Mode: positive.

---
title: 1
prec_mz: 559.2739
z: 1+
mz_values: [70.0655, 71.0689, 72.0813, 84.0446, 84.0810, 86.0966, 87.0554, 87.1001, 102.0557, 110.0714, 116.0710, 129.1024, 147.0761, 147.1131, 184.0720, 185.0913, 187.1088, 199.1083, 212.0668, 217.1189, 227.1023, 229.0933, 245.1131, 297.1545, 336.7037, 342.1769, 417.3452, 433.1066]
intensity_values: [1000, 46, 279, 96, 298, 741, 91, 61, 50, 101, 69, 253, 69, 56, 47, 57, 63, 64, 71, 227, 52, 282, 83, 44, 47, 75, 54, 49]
ann: ["C4H8N+", null, "C4H10N+", "C4H6NO+", "C5H10N+", "C5H12N+", "C3H7N2O+", null, "C4H8NO2+", "C5H8N3+", "C5H10NO2+", "C6H13N2O+", "C5H11N2O3+", "C6H15N2O2+", "C7H10N3O3+", null, "C8H15N2O3+", "C9H15N2O3+", "C8H10N3O4+", null, "C10H15N2O4+", "C8H13N4O4+", "C10H17N2O5+", "C12H25O8+", null, null, null, null]
Annotation: Tentative composition C23H39N6O10+. (p = 0.68). Elutes at 1.5 min.

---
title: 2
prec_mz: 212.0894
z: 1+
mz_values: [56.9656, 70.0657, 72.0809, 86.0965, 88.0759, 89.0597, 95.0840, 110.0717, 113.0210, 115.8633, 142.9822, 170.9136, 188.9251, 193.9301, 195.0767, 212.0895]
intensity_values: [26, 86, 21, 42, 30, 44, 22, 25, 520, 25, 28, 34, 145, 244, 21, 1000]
ann: [null, "C4H8N+", "C4H10N+", "C5H12N+", "C4H10NO+", "C4H9O2+", null, null, "C3H6NaO3+ (loss of C5H9NO)", null, null, null, null, null, null, "C8H15NNaO4+ (precursor)"]
Annotation: Ion C8H15NNaO4+, likely [M+Na]+ of C8H15NO4; structure open. Class: Carboxylic acids and derivatives. (p = 0.80). Elutes at 1.5 min.
Possible structures for C8H15NO4 [M+Na]+ (probability): 18% N-Lactoyl-valine (N-Lac-Val), CC(O)C(=O)NC(C(=O)O)C(C)C | 82% something else

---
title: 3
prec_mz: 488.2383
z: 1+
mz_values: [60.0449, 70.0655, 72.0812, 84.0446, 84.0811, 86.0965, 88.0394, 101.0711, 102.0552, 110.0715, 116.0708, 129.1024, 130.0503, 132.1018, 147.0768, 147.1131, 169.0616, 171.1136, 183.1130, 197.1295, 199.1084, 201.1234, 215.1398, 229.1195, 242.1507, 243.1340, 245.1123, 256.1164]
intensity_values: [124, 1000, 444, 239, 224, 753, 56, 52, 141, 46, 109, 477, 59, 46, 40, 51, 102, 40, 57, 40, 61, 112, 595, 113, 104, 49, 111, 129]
ann: ["C2H6NO+", "C4H8N+", "C4H10N+", "C4H6NO+", "C5H10N+", "C5H12N+", "C3H6NO2+", "C4H9N2O+", "C4H8NO2+", "C5H8N3+", "C5H10NO2+", "C6H13N2O+", "C5H8NO3+", "C6H14NO2+", null, "C6H15N2O2+", "C7H9N2O3+", "C8H15N2O2+", "C9H15N2O2+", null, "C9H15N2O3+", "C9H17N2O3+", "C10H19N2O3+", "C10H17N2O4+", "C11H20N3O3+", "C11H19N2O4+", "C8H15N5O4+•", null]
Annotation: Tentative composition C20H34N5O9+. (p = 0.78). Elutes at 1.6 min.
